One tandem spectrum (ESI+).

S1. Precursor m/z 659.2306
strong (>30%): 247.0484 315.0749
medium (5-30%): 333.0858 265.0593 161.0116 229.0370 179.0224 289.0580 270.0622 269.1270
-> Ion formula C28H44KO15+; adduct and structure open. Another ion of the same compound would help confirm this. Observed at 14.6 min.

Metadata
Source given for the study: environmental samples
Mass spectrometer: Q Exactive
Preparation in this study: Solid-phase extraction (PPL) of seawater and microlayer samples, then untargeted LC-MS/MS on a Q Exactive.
This injection: setting: seaspray mesocosm; material: dissolved organic matter; extract: solid-phase extraction (PPL)
Data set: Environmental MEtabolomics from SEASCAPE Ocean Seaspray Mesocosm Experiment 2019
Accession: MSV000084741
